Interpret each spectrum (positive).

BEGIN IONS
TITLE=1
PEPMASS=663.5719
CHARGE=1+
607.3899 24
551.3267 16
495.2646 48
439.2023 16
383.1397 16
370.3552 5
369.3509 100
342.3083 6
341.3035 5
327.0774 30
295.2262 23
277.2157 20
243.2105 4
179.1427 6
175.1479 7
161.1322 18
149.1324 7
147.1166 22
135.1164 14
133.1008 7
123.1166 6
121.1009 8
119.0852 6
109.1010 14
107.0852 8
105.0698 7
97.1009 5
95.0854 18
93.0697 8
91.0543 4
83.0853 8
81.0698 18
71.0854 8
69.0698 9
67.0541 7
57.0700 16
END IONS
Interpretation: Likely formula C45H74O3 ([M+H]+, ion C45H75O3+). Likely class: Steroids and steroid derivatives. Retention 9.6 min. CE 32.
Annotated peaks: 57.0700 = C4H9+ | 67.0541 = C5H7+ | 69.0698 = C5H9+ | 71.0854 = C5H11+ | 81.0698 = C6H9+ | 83.0853 = C6H11+ | 91.0543 = C7H7+ | 93.0697 = C7H9+ | 95.0854 = C7H11+ | 97.1009 = C7H13+ | 105.0698 = C8H9+ | 107.0852 = C8H11+ | 109.1010 = C8H13+ | 119.0852 = C9H11+ | 133.1008 = C10H13+ | 135.1164 = C10H15+ | 147.1166 = C11H15+ | 149.1324 = C11H17+ | 161.1322 = C12H17+ | 175.1479 = C13H19+ | 179.1427 = C12H19O+ | 243.2105 = C18H27+ | 277.2157 = C18H29O2+ | 295.2262 = C18H31O3+ | 341.3035 = C21H41O3+ | 369.3509 = C27H45+
Chance of each structure for C45H74O3 [M+H]+: CCCCCCCc1ccc(CCCCCCC(=O)OC2CCC3(C)C(=CCC4C3CCC3(C)C(C(C)CCCC(C)C)CCC43)C2)o1: 10% | CCCCCc1ccc(CCCCCCCCC(=O)OC2CCC3(C)C(=CCC4C3CCC3(C)C(C(C)CCCC(C)C)CCC43)C2)o1: 5% | CCCCCc1oc(CCCCCCC(=O)OC2CCC3(C)C(=CCC4C3CCC3(C)C(C(C)CCCC(C)C)CCC43)C2)c(C)c1C: 4% | other: 81%

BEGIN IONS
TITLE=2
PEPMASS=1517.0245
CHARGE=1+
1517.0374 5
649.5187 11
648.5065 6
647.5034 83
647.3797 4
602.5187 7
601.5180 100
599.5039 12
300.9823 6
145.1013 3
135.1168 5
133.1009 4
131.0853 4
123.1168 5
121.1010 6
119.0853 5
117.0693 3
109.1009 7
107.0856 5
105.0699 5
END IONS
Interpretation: Tentative composition C85H148NO17P2+. Some main peaks are unassigned, so the spectrum may be mixed. Retention 9.6 min. CE 32.

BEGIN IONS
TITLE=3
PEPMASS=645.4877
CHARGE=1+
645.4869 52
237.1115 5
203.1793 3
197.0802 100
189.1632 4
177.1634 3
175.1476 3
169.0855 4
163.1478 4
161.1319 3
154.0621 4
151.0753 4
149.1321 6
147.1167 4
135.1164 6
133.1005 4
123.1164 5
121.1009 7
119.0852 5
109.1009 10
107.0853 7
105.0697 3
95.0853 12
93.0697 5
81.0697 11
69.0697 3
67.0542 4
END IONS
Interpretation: Small ions: 149.1321 C11H17+, 135.1164 C10H15+, 109.1009 C8H13+, 107.0853 C8H11+, 95.0853 C7H11+, 81.0697 C6H9+. Candidate ion formulas, none certain: C43H65O4+ (100% of fragment height). Retention 9.6 min. CE 32.

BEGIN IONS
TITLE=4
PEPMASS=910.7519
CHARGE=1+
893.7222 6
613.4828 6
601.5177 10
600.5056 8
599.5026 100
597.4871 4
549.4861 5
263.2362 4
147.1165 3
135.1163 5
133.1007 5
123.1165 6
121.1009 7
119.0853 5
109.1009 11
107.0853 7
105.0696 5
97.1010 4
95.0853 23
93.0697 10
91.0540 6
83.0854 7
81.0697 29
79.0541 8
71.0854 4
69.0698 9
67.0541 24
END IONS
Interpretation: Tentative composition C57H100NO7+. Retention 9.6 min. CE 32.
Annotated peaks: 67.0541 = C5H7+ | 69.0698 = C5H9+ | 79.0541 = C6H7+ | 81.0697 = C6H9+ | 83.0854 = C6H11+ | 91.0540 = C7H7+ | 93.0697 = C7H9+ | 95.0853 = C7H11+ | 97.1010 = C7H13+ | 105.0696 = C8H9+ | 107.0853 = C8H11+ | 109.1009 = C8H13+ | 119.0853 = C9H11+ | 133.1007 = C10H13+ | 135.1163 = C10H15+ | 549.4861 = C35H65O4+ | 599.5026 = C39H67O4+ | 601.5177 = C39H69O4+ | 613.4828 = C39H65O5+ | 893.7222 = C57H97O7+ (NH3 lost)

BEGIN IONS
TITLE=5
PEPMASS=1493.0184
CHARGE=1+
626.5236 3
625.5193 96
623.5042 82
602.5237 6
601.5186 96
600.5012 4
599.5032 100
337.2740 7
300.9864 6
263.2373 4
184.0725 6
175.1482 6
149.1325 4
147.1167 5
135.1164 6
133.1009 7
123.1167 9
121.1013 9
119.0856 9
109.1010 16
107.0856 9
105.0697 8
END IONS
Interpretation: Tentative composition C83H148NO17P2+. Some main peaks are unassigned, so the spectrum may be mixed. Retention 9.6 min. CE 32.

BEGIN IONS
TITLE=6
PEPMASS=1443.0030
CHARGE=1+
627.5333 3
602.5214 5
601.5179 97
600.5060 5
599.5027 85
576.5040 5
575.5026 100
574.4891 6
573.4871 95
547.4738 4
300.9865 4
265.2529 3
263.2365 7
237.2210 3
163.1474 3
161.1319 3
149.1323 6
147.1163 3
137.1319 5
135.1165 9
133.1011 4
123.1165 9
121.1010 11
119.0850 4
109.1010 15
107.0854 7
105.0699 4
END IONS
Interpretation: Tentative composition C79H146NO17P2+. Some main peaks are unassigned, so the spectrum may be mixed. Retention 9.6 min. CE 32.

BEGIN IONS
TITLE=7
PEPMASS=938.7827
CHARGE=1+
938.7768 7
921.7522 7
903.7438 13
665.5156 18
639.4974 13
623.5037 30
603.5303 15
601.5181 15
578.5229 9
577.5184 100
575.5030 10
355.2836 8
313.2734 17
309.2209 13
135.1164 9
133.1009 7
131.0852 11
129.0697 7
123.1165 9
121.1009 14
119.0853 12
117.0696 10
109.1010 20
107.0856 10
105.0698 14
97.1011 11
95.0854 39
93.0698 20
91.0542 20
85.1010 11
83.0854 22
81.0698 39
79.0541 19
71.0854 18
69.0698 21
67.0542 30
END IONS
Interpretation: Tentative composition C57H105NNaO7+. Another ion of the same compound would help confirm this. Retention 9.7 min. CE 32.
Annotated peaks: 67.0542 = C5H7+ | 69.0698 = C5H9+ | 71.0854 = C5H11+ | 79.0541 = C6H7+ | 81.0698 = C6H9+ | 83.0854 = C6H11+ | 85.1010 = C6H13+ | 91.0542 = C7H7+ | 93.0698 = C7H9+ | 95.0854 = C7H11+ | 97.1011 = C7H13+ | 105.0698 = C8H9+ | 107.0856 = C8H11+ | 109.1010 = C8H13+ | 117.0696 = C9H9+ | 119.0853 = C9H11+ | 129.0697 = C10H9+ | 131.0852 = C10H11+ | 133.1009 = C10H13+ | 135.1164 = C10H15+ | 309.2209 = C22H29O+ | 313.2734 = C19H37O3+ | 623.5037 = C39H68NaO4+ | 639.4974 = C39H68NaO5+ | 921.7522 = C57H102NaO7+ (NH3 lost) | 938.7768 = C57H105NNaO7+ (precursor)

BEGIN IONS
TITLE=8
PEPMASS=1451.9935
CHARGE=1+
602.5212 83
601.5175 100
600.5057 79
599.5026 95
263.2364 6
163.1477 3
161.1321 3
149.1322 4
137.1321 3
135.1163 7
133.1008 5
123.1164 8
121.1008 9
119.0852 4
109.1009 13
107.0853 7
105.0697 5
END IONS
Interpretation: Tentative composition C81H145O17P2+. Some main peaks are unassigned, so the spectrum may be mixed. Retention 9.7 min. CE 32.

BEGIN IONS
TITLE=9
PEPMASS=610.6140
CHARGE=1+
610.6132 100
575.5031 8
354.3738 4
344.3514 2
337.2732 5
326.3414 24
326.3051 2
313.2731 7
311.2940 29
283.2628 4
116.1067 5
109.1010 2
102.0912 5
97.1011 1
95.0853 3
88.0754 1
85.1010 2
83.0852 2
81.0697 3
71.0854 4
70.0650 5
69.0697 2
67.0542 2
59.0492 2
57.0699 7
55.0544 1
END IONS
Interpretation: Tentative composition C39H80NO3+. Another ion of the same compound would help confirm this. Retention 9.7 min. CE 32.
Annotated peaks: 57.0699 = C4H9+ | 59.0492 = C3H7O+ | 67.0542 = C5H7+ | 69.0697 = C5H9+ | 70.0650 = C4H8N+ | 71.0854 = C5H11+ | 81.0697 = C6H9+ | 83.0852 = C6H11+ | 85.1010 = C6H13+ | 95.0853 = C7H11+ | 102.0912 = C5H12NO+ | 109.1010 = C8H13+ | 116.1067 = C6H14NO+ | 283.2628 = C18H35O2+ | 311.2940 = C20H39O2+ | 313.2731 = C19H37O3+ | 326.3051 = C20H40NO2+ | 326.3414 = C21H44NO+ | 344.3514 = C21H46NO2+ | 354.3738 = C23H48NO+ | 610.6132 = C39H80NO3+ (precursor)

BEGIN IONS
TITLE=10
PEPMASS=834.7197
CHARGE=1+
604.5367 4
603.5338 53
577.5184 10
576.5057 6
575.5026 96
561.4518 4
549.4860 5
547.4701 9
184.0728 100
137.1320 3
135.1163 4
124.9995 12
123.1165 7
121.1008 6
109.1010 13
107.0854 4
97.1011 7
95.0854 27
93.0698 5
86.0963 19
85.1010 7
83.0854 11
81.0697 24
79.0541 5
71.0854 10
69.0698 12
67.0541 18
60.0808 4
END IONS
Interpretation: Small ions: 109.1010 C8H13+, 97.1011 C7H13+, 95.0854 C7H11+, 93.0698 C7H9+, 86.0963 C5H12N+, 85.1010 C6H13+, 83.0854 C6H11+, 81.0697 C6H9+, 71.0854 C5H11+, 69.0698 C5H9+, 67.0541 C5H7+. Retention 9.7 min. CE 32.

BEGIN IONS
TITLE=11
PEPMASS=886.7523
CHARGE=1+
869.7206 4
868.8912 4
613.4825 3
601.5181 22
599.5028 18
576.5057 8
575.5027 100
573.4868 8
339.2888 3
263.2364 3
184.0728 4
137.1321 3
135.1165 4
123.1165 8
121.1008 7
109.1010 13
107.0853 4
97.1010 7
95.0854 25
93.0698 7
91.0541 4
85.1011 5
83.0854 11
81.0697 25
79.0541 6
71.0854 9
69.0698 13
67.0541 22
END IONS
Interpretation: Likely formula C55H96O7 ([M+NH4]+, ion C55H100NO7+). Likely class: Glycerolipids. Retention 9.7 min. CE 32.
Annotated peaks: 67.0541 = C5H7+ | 69.0698 = C5H9+ | 71.0854 = C5H11+ | 79.0541 = C6H7+ | 81.0697 = C6H9+ | 83.0854 = C6H11+ | 85.1011 = C6H13+ | 91.0541 = C7H7+ | 93.0698 = C7H9+ | 95.0854 = C7H11+ | 97.1010 = C7H13+ | 107.0853 = C8H11+ | 109.1010 = C8H13+ | 135.1165 = C10H15+ | 573.4868 = C37H65O4+ | 575.5027 = C37H67O4+ | 599.5028 = C39H67O4+ | 601.5181 = C39H69O4+

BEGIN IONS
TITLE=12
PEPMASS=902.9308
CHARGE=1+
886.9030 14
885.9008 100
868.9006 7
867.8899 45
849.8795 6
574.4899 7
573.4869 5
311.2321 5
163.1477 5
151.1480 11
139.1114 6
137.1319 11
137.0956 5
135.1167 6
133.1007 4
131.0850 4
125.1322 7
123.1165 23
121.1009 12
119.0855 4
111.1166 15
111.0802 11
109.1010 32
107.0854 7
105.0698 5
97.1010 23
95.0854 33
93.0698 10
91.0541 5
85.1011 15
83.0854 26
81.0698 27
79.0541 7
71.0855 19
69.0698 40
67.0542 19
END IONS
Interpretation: Neutral losses: NH3 to 885.9008, H2O + NH3 to 867.8899. Small ions: 163.1477 C12H19+, 151.1480 C11H19+, 137.1319 C10H17+, 135.1167 C10H15+, 125.1322 C9H17+, 111.1166 C8H15+, 109.1010 C8H13+, 107.0854 C8H11+, 97.1010 C7H13+, 95.0854 C7H11+, 93.0698 C7H9+, 91.0541 C7H7+, 85.1011 C6H13+, 83.0854 C6H11+, 81.0698 C6H9+, 79.0541 C6H7+, 71.0855 C5H11+, 69.0698 C5H9+, 67.0542 C5H7+. Retention 9.7 min. CE 32.

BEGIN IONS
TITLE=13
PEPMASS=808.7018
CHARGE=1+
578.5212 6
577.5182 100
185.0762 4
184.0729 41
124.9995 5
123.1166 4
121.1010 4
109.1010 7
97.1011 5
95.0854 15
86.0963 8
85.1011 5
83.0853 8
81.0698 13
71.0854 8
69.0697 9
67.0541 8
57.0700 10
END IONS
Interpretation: Small ions: 109.1010 C8H13+, 95.0854 C7H11+, 86.0963 C5H12N+, 85.1011 C6H13+, 83.0853 C6H11+, 81.0698 C6H9+, 71.0854 C5H11+, 69.0697 C5H9+, 67.0541 C5H7+, 57.0700 C4H9+. Retention 9.7 min. CE 32.

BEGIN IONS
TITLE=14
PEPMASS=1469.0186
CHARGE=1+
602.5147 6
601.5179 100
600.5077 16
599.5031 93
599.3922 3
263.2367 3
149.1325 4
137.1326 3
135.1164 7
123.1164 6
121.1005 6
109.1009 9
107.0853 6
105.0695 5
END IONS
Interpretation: The ion is C81H148NO17P2+. Some main peaks are unassigned, so the spectrum may be mixed. Retention 9.7 min. CE 32.

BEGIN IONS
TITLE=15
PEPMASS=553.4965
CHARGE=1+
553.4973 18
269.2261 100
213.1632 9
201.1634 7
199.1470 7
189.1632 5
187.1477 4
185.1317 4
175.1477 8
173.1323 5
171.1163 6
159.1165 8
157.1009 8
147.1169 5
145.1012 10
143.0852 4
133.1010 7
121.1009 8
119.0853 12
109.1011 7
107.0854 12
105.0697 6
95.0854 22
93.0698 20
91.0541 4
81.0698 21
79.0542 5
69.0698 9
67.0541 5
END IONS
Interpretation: [M+H]+ of C38H64O2; a weak lead is VAE 18:0, CCCCCCCCCCCCCCCCCC(=O)OCC=C(C)C=CC=C(C)C=CC1=C(C)CCCC1(C)C or something close to it. Retention 9.7 min. CE 32.
Annotated peaks: 67.0541 = C5H7+ | 69.0698 = C5H9+ | 79.0542 = C6H7+ | 81.0698 = C6H9+ | 93.0698 = C7H9+ | 95.0854 = C7H11+ | 105.0697 = C8H9+ | 107.0854 = C8H11+ | 109.1011 = C8H13+ | 119.0853 = C9H11+ | 133.1010 = C10H13+ | 145.1012 = C11H13+ | 147.1169 = C11H15+ | 157.1009 = C12H13+ | 159.1165 = C12H15+ | 171.1163 = C13H15+ | 173.1323 = C13H17+ | 175.1477 = C13H19+ | 185.1317 = C14H17+ | 189.1632 = C14H21+ | 199.1470 = C15H19+ | 201.1634 = C15H21+ | 213.1632 = C16H21+ | 269.2261 = C20H29+ | 553.4973 = C38H65O2+ (precursor)
Chance of each structure for C38H64O2 [M+H]+: VAE 18:0, CCCCCCCCCCCCCCCCCC(=O)OCC=C(C)C=CC=C(C)C=CC1=C(C)CCCC1(C)C: 68% | CCCCCCCCCCCCCCCCC(CC=C(C)C=CC=C(C)C=CC1=C(C)CCCC1(C)C)C(=O)O: 6% | CCCCCCCCCCCCCCCCOC(=O)CCC=C(C)C=CC=C(C)C=CC1=C(C)CCCC1(C)C (in silico): 3% | other: 23%

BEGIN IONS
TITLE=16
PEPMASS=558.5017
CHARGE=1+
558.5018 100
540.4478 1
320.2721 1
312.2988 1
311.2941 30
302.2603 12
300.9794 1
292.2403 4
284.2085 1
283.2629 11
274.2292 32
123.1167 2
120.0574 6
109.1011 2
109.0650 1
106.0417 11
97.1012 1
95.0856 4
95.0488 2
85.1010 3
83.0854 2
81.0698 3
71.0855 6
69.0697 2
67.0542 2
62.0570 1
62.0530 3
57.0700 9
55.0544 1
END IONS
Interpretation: Small ions: 109.1011 C8H13+, 95.0856 C7H11+, 85.1010 C6H13+, 83.0854 C6H11+, 81.0698 C6H9+, 71.0855 C5H11+, 69.0697 C5H9+, 57.0700 C4H9+. Retention 9.7 min. CE 32.

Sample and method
Species: Mus musculus
Instrument: Thermo Q Exactive HF hybrid Orbitrap
Sample: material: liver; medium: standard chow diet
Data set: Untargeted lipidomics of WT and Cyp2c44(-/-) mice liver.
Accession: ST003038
